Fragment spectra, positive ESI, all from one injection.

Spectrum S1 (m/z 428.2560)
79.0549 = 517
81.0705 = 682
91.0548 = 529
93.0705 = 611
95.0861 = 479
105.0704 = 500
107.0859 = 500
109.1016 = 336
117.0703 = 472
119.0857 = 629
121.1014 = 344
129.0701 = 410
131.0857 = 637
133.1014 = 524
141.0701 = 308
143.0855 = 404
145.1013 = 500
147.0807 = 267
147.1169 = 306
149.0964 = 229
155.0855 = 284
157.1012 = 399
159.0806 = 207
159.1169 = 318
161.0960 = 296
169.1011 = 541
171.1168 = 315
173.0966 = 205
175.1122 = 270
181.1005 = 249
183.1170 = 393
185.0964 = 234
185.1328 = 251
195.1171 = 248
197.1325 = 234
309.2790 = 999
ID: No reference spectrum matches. Candidate ion formulas, none certain: C22H39NO5P+ (86% of fragment height). If right, neutral C22H38NO5P, [M+H]+. If C22H39NO5P+: assigned ions: 309.2790 C20H37O2+, 197.1325 C15H17+, 195.1171 C15H15+, 185.1328 C14H17+, 185.0964 C13H13O+, 183.1170 C14H15+, 175.1122 C12H15O+, 173.0966 C12H13O+, 171.1168 C13H15+, 169.1011 C13H13+, 161.0960 C11H13O+, 159.1169 C12H15+, 159.0806 C11H11O+, 157.1012 C12H13+, 155.0855 C12H11+, 149.0964 C10H13O+, 147.1169 C11H15+, 147.0807 C10H11O+, 143.0855 C11H11+, 141.0701 C11H9+, 131.0857 C10H11+, 129.0701 C10H9+, 121.1014 C9H13+, 119.0857 C9H11+, 117.0703 C9H9+, 109.1016 C8H13+, 107.0859 C8H11+, 105.0704 C8H9+, 95.0861 C7H11+, 93.0705 C7H9+, 91.0548 C7H7+, 81.0705 C6H9+, 79.0549 C6H7+. It comes off at 624 s.

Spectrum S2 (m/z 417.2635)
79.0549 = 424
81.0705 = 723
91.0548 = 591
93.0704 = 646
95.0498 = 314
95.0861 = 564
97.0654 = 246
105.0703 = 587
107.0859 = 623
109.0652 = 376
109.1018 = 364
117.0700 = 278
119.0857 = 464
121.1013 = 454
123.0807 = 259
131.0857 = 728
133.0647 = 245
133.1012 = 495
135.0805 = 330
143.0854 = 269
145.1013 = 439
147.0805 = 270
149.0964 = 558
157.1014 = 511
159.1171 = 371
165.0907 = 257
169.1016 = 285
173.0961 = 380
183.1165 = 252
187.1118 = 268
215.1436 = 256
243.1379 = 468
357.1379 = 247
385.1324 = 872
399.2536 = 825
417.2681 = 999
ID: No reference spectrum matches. No formula scored well. Precursor loses H2O to 399.2536. By mass alone: 169.1016 C13H13+, 159.1171 C12H15+, 157.1014 C12H13+, 149.0964 C10H13O+, 147.0805 C10H11O+, 135.0805 C9H11O+, 131.0857 C10H11+, 123.0807 C8H11O+, 121.1013 C9H13+, 119.0857 C9H11+, 117.0700 C9H9+, 109.1018 C8H13+, 109.0652 C7H9O+, 107.0859 C8H11+, 105.0703 C8H9+, 97.0654 C6H9O+, 95.0861 C7H11+, 95.0498 C6H7O+, 93.0704 C7H9+, 91.0548 C7H7+, 81.0705 C6H9+, 79.0549 C6H7+. Possible markers: 91.0548 (benzyl or tropylium). It comes off at 629 s.

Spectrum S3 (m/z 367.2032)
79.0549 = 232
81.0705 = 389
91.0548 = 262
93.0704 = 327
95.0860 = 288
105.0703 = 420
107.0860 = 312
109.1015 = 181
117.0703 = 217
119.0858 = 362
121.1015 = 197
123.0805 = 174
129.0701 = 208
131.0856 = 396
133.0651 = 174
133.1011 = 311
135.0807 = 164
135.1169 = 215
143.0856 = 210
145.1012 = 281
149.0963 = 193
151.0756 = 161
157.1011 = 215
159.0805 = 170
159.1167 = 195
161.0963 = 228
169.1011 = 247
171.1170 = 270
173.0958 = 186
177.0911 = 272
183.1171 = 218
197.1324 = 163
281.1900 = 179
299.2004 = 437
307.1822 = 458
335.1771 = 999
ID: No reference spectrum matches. No formula scored well. Precursor loses CH4O to 335.1771, C2H4O2 to 307.1822. By mass alone: 171.1170 C13H15+, 161.0963 C11H13O+, 149.0963 C10H13O+, 143.0856 C11H11+, 135.1169 C10H15+, 135.0807 C9H11O+, 131.0856 C10H11+, 129.0701 C10H9+, 123.0805 C8H11O+, 121.1015 C9H13+, 119.0858 C9H11+, 117.0703 C9H9+, 109.1015 C8H13+, 107.0860 C8H11+, 105.0703 C8H9+, 95.0860 C7H11+, 93.0704 C7H9+, 91.0548 C7H7+, 81.0705 C6H9+, 79.0549 C6H7+. Possible markers: 91.0548 (benzyl or tropylium). It comes off at 642 s.

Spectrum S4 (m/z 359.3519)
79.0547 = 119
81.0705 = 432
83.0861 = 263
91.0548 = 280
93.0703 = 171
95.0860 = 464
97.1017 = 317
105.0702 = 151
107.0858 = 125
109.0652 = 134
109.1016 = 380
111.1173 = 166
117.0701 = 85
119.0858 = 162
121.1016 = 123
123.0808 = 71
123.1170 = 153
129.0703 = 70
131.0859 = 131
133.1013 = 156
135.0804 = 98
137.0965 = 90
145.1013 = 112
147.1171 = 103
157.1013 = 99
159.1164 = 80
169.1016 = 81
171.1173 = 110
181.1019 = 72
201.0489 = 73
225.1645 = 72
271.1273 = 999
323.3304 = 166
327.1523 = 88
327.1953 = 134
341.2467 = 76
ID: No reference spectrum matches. No formula scored well. By mass alone: 157.1013 C12H13+, 147.1171 C11H15+, 137.0965 C9H13O+, 135.0804 C9H11O+, 131.0859 C10H11+, 129.0703 C10H9+, 123.1170 C9H15+, 123.0808 C8H11O+, 121.1016 C9H13+, 119.0858 C9H11+, 117.0701 C9H9+, 111.1173 C8H15+, 109.1016 C8H13+, 109.0652 C7H9O+, 107.0858 C8H11+, 105.0702 C8H9+, 97.1017 C7H13+, 95.0860 C7H11+, 93.0703 C7H9+, 91.0548 C7H7+, 83.0861 C6H11+, 81.0705 C6H9+, 79.0547 C6H7+. Possible markers: 91.0548 (benzyl or tropylium). It comes off at 644 s.

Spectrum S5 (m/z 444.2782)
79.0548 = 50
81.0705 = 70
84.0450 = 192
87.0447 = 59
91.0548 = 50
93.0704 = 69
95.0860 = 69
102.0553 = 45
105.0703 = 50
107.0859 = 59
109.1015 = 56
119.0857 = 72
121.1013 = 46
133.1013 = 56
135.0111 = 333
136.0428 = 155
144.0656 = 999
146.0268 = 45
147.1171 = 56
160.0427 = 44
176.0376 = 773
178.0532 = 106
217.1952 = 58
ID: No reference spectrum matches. No formula scored well. By mass alone: 147.1171 C11H15+, 144.0656 C6H10NO3+, 119.0857 C9H11+, 109.1015 C8H13+, 107.0859 C8H11+, 105.0703 C8H9+, 95.0860 C7H11+, 93.0704 C7H9+, 91.0548 C7H7+, 87.0447 C4H7O2+, 84.0450 C4H6NO+, 81.0705 C6H9+. Possible markers: 84.0450 (glutamate or glutamine fragment). It comes off at 644 s.

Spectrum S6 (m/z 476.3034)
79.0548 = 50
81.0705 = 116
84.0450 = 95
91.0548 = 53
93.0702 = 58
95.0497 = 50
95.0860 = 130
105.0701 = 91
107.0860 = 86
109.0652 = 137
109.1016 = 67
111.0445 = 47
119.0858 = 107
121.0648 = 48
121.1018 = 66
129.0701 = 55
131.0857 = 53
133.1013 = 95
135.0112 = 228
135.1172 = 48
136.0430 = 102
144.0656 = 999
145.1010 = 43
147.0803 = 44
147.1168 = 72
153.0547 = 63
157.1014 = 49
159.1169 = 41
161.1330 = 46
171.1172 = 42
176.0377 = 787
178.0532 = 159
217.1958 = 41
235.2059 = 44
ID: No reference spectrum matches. Candidate ion formulas, none certain: C24H46NO6S+ (91% of fragment height). If C24H46NO6S+: assigned ions: 235.2059 C16H27O+, 217.1958 C16H25+, 178.0532 C6H12NO3S+, 176.0377 C6H10NO3S+, 171.1172 C13H15+, 161.1330 C12H17+, 159.1169 C12H15+, 157.1014 C12H13+, 153.0547 C8H9O3+, 147.1168 C11H15+, 147.0803 C10H11O+, 144.0656 C6H10NO3+, 136.0430 C4H10NO2S+, 135.1172 C10H15+, 135.0112 C4H7O3S+, 131.0857 C10H11+, 129.0701 C10H9+, 121.1018 C9H13+, 121.0648 C8H9O+, 119.0858 C9H11+, 111.0445 C6H7O2+, 109.1016 C8H13+, 109.0652 C7H9O+, 107.0860 C8H11+, 105.0701 C8H9+, 95.0860 C7H11+, 95.0497 C6H7O+, 93.0702 C7H9+, 91.0548 C7H7+, 84.0450 C4H6NO+, 81.0705 C6H9+, 79.0548 C6H7+. It comes off at 644 s.

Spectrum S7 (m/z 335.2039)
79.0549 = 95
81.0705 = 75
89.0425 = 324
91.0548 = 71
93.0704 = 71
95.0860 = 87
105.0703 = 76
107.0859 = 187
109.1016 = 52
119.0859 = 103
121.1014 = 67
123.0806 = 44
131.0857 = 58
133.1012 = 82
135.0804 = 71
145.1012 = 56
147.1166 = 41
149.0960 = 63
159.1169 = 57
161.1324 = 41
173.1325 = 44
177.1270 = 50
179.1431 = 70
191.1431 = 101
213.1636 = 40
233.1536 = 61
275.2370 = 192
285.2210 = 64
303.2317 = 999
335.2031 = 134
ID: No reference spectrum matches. No formula scored well. By mass alone: 159.1169 C12H15+, 135.0804 C9H11O+, 131.0857 C10H11+, 121.1014 C9H13+, 119.0859 C9H11+, 109.1016 C8H13+, 107.0859 C8H11+, 105.0703 C8H9+, 95.0860 C7H11+, 93.0704 C7H9+, 91.0548 C7H7+, 81.0705 C6H9+, 79.0549 C6H7+. It comes off at 658 s.

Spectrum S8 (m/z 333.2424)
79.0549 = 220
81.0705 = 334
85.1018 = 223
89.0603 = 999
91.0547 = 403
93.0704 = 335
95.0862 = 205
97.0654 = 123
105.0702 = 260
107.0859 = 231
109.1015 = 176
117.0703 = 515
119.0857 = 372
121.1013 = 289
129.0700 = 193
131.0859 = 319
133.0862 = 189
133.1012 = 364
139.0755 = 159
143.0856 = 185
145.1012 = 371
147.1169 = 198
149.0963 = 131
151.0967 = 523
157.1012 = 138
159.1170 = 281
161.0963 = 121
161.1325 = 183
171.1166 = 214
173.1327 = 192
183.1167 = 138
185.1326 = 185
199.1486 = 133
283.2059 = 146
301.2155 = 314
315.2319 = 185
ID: C21H33O3+; most likely C21H32O3 as [M+H]+. No structure assigned. (p = 0.87). It comes off at 661 s.
Fragment ions: m/z 79.0549 C6H7+; m/z 81.0705 C6H9+; m/z 85.1018 C6H13+; m/z 91.0547 C7H7+; m/z 93.0704 C7H9+; m/z 95.0862 C7H11+; m/z 97.0654 C6H9O+; m/z 105.0702 C8H9+; m/z 107.0859 C8H11+; m/z 109.1015 C8H13+; m/z 117.0703 C9H9+; m/z 119.0857 C9H11+; m/z 121.1013 C9H13+; m/z 129.0700 C10H9+; m/z 131.0859 C10H11+; m/z 139.0755 C8H11O2+ (loss of C13H22O); m/z 143.0856 C11H11+ (loss of C10H22O3); m/z 147.1169 C11H15+ (loss of C10H18O3); m/z 149.0963 C10H13O+ (loss of C11H20O2); m/z 157.1012 C12H13+ (loss of C9H20O3); m/z 159.1170 C12H15+ (loss of C9H18O3); m/z 161.0963 C11H13O+ (loss of C10H20O2); m/z 161.1325 C12H17+ (loss of C9H16O3); m/z 171.1166 C13H15+ (loss of C8H18O3); m/z 173.1327 C13H17+ (loss of C8H16O3); m/z 183.1167 C14H15+ (loss of C7H18O3); m/z 185.1326 C14H17+ (loss of C7H16O3); m/z 199.1486 C15H19+ (loss of C6H14O3); m/z 283.2059 C20H27O+ (loss of CH6O2); m/z 315.2319 C21H31O2+ (loss of H2O)

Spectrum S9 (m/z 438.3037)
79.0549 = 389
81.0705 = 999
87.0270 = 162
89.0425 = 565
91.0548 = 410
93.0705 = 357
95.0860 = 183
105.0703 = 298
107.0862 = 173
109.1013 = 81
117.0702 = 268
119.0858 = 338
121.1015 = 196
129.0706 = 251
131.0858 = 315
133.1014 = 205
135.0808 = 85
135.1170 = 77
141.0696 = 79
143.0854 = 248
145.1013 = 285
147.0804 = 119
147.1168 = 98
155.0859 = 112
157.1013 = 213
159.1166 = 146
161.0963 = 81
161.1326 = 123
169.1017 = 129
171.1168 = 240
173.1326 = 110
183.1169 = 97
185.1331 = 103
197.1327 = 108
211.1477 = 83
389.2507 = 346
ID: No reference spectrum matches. Candidate ion formulas, none certain: C25H44NO3S+ (86% of fragment height). If right, neutral C25H43NO3S, [M+H]+. If C25H44NO3S+: main product ions: 197.1327 C15H17+, 185.1331 C14H17+, 183.1169 C14H15+, 173.1326 C13H17+, 171.1168 C13H15+, 169.1017 C13H13+, 161.1326 C12H17+, 161.0963 C11H13O+, 159.1166 C12H15+, 157.1013 C12H13+, 155.0859 C12H11+, 147.1168 C11H15+, 147.0804 C10H11O+, 143.0854 C11H11+, 141.0696 C11H9+, 135.1170 C10H15+, 135.0808 C9H11O+, 131.0858 C10H11+, 129.0706 C10H9+, 121.1015 C9H13+, 119.0858 C9H11+, 117.0702 C9H9+, 109.1013 C8H13+, 107.0862 C8H11+, 105.0703 C8H9+, 95.0860 C7H11+, 93.0705 C7H9+, 91.0548 C7H7+, 89.0425 C4H9S+, 87.0270 C4H7S+, 81.0705 C6H9+, 79.0549 C6H7+. It comes off at 677 s.

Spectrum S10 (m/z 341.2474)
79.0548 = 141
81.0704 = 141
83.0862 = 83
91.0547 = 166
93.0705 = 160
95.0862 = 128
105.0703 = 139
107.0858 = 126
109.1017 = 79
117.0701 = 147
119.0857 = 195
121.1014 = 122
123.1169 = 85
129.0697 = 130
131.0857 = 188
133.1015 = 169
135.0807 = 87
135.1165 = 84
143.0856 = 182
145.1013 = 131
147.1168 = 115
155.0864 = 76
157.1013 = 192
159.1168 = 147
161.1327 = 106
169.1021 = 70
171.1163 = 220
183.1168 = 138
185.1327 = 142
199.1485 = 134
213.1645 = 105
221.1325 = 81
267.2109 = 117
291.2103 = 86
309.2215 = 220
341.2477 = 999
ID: Tentatively the lipid FA 22:6;O methyl ester (C23H34O3, [M+H-H2O]+). (p = 0.51). It comes off at 678 s.
Fragment ions: m/z 79.0548 C6H7+; m/z 81.0704 C6H9+; m/z 83.0862 C6H11+; m/z 91.0547 C7H7+; m/z 93.0705 C7H9+; m/z 95.0862 C7H11+; m/z 105.0703 C8H9+; m/z 107.0858 C8H11+; m/z 109.1017 C8H13+; m/z 117.0701 C9H9+; m/z 119.0857 C9H11+; m/z 121.1014 C9H13+; m/z 123.1169 C9H15+; m/z 129.0697 C10H9+; m/z 131.0857 C10H11+; m/z 135.0807 C9H11O+; m/z 135.1165 C10H15+; m/z 143.0856 C11H11+ (loss of C12H22O2); m/z 147.1168 C11H15+ (loss of C12H18O2); m/z 155.0864 C12H11+ (loss of C11H22O2); m/z 157.1013 C12H13+ (loss of C11H20O2); m/z 159.1168 C12H15+ (loss of C11H18O2); m/z 161.1327 C12H17+ (loss of C11H16O2); m/z 169.1021 C13H13+ (loss of C10H20O2); m/z 183.1168 C14H15+ (loss of C9H18O2); m/z 185.1327 C14H17+ (loss of C9H16O2); m/z 199.1485 C15H19+ (loss of C8H14O2); m/z 213.1645 C16H21+ (loss of C7H12O2); m/z 267.2109 C20H27+ (loss of C3H6O2); m/z 309.2215 C22H29O+ (loss of CH4O); m/z 341.2477 precursor

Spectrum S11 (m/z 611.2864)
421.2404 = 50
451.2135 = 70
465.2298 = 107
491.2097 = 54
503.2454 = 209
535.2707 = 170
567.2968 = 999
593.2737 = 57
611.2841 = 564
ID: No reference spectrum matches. Candidate ion formulas, none certain: C29H48NaO10S+ (86% of fragment height). Precursor loses C6H10O4 to 465.2298. It comes off at 681 s.

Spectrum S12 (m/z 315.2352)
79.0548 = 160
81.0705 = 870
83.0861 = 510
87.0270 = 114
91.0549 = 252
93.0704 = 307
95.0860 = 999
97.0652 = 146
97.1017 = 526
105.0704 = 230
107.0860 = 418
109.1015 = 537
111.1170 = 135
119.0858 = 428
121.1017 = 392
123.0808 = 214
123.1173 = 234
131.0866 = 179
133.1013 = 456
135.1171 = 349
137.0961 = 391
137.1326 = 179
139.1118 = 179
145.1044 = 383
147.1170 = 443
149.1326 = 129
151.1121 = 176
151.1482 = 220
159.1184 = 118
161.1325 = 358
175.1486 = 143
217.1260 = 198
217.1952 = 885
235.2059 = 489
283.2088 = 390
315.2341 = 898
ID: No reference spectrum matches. Candidate ion formulas, none certain: C18H35O2S+ (86% of fragment height). If C18H35O2S+: fragments: 235.2059 C16H27O+, 217.1952 C16H25+, 217.1260 C11H21O2S+, 161.1325 C12H17+, 151.1482 C11H19+, 151.1121 C10H15O+, 149.1326 C11H17+, 147.1170 C11H15+, 139.1118 C9H15O+, 137.1326 C10H17+, 137.0961 C9H13O+, 135.1171 C10H15+, 131.0866 C10H11+, 123.1173 C9H15+, 123.0808 C8H11O+, 121.1017 C9H13+, 119.0858 C9H11+, 111.1170 C8H15+, 109.1015 C8H13+, 107.0860 C8H11+, 105.0704 C8H9+, 97.1017 C7H13+, 97.0652 C6H9O+, 95.0860 C7H11+, 93.0704 C7H9+, 91.0549 C7H7+, 87.0270 C4H7S+, 83.0861 C6H11+, 81.0705 C6H9+, 79.0548 C6H7+. It comes off at 682 s.

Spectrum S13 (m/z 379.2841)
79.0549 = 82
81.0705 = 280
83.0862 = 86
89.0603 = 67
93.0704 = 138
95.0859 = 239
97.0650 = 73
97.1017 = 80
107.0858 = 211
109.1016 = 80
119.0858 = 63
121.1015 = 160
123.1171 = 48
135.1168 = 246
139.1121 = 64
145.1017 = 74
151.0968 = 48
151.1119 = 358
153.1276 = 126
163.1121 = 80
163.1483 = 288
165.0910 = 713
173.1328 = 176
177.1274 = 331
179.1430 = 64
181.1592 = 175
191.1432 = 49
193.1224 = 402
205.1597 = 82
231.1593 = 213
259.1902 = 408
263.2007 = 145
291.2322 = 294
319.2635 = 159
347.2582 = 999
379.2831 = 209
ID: Best ion formula, uncertain: C23H39O4+. (p = 0.82). It comes off at 692 s.
Fragment ions: m/z 79.0549 C6H7+; m/z 81.0705 C6H9+; m/z 83.0862 C6H11+; m/z 93.0704 C7H9+; m/z 95.0859 C7H11+; m/z 97.0650 C6H9O+; m/z 97.1017 C7H13+; m/z 107.0858 C8H11+; m/z 109.1016 C8H13+; m/z 119.0858 C9H11+; m/z 121.1015 C9H13+; m/z 123.1171 C9H15+; m/z 135.1168 C10H15+; m/z 139.1121 C9H15O+; m/z 151.0968 C6H15O4+; m/z 151.1119 C10H15O+; m/z 153.1276 C10H17O+; m/z 163.1121 C11H15O+; m/z 163.1483 C12H19+; m/z 165.0910 C10H13O2+; m/z 173.1328 C13H17+; m/z 177.1274 C12H17O+; m/z 179.1430 C12H19O+; m/z 181.1592 C12H21O+ (loss of C11H18O3); m/z 191.1432 C13H19O+ (loss of C10H20O3); m/z 193.1224 C12H17O2+ (loss of C11H22O2); m/z 205.1597 C14H21O+ (loss of C9H18O3); m/z 231.1593 C12H23O4+ (loss of C11H16); m/z 263.2007 C17H27O2+ (loss of C6H12O2); m/z 291.2322 C19H31O2+ (loss of C4H8O2); m/z 319.2635 C21H35O2+ (loss of C2H4O2); m/z 347.2582 C22H35O3+ (loss of CH4O); m/z 379.2831 precursor

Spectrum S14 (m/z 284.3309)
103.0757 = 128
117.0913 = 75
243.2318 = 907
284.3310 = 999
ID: Best ion formula, uncertain: C19H42N+. This spectrum alone may not be enough to confirm it. Much of the strong signal is not assigned to this ion. It comes off at 695 s.

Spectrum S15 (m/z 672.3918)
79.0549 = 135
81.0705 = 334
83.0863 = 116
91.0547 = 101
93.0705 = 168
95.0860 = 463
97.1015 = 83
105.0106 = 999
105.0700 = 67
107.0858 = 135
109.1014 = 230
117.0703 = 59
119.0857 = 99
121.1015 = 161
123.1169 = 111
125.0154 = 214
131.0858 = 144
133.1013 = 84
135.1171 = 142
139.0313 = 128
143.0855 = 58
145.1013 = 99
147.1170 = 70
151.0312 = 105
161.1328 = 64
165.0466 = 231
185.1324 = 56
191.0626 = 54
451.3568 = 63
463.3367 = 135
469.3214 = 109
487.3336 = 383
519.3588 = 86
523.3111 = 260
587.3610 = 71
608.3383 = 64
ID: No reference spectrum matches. No formula scored well. By mass alone: 161.1328 C12H17+, 147.1170 C11H15+, 143.0855 C11H11+, 135.1171 C10H15+, 131.0858 C10H11+, 123.1169 C9H15+, 121.1015 C9H13+, 119.0857 C9H11+, 117.0703 C9H9+, 109.1014 C8H13+, 107.0858 C8H11+, 105.0700 C8H9+, 97.1015 C7H13+, 95.0860 C7H11+, 93.0705 C7H9+, 91.0547 C7H7+, 83.0863 C6H11+, 81.0705 C6H9+, 79.0549 C6H7+. It comes off at 780 s.

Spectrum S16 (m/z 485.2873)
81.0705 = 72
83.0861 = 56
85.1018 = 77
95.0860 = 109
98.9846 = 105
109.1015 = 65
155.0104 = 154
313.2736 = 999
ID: Tentatively the lipid LPG 16:0 (C22H45O9P, [M+H]+). It comes off at 783 s.

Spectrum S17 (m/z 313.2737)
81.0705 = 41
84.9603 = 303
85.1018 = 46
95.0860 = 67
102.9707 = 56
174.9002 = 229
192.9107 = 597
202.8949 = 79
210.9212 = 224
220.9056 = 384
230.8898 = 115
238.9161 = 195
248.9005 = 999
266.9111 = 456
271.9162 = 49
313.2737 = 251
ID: Best ion formula, uncertain: C19H37O3+. This spectrum alone may not be enough to confirm it. Much of the strong signal is not assigned to this ion. It comes off at 785 s.

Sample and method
Source given for the study: environmental samples
Acquired on: Q Exactive
Preparation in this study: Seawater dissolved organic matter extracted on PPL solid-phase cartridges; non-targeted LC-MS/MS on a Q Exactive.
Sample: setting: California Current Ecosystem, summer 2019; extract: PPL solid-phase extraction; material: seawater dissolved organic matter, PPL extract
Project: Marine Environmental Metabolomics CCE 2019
